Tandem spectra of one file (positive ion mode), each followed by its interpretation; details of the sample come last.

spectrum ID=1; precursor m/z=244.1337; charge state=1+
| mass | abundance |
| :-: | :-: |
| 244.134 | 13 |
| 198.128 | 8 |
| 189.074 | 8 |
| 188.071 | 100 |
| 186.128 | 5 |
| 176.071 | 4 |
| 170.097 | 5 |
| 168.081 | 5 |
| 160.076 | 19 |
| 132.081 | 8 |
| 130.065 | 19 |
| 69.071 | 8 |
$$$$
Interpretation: By mass alone: 170.097 C12H12N+, 132.081 C9H10N+, 130.065 C9H8N+. Possible markers: 130.065 (indole methylene). RT 37.4 min.

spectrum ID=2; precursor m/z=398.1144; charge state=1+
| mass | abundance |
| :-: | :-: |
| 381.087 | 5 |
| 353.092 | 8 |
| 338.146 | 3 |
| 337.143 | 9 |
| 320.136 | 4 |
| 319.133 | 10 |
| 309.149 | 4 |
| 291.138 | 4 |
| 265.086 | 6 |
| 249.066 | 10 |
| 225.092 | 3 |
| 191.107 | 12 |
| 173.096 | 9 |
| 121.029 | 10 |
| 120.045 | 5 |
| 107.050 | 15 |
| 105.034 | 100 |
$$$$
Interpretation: By mass alone: 107.050 C7H7O+. RT 37.4 min.

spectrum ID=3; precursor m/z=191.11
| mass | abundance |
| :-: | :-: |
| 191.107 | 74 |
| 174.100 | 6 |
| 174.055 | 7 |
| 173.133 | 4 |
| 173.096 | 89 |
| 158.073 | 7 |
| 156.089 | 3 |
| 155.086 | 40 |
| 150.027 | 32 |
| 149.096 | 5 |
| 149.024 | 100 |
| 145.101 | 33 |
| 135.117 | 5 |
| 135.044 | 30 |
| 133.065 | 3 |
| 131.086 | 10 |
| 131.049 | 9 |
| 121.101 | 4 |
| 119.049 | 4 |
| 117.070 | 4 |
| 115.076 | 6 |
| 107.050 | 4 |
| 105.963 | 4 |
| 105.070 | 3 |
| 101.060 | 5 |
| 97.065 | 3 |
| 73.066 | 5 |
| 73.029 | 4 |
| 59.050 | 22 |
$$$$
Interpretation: By mass alone: 115.076 C6H11O2+. RT 37.4 min.

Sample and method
Sample origin: Aspergillus terreus
MS platform: Q Exactive
Study: FAC-MS A terreus
Tags: FAC-MS
MassIVE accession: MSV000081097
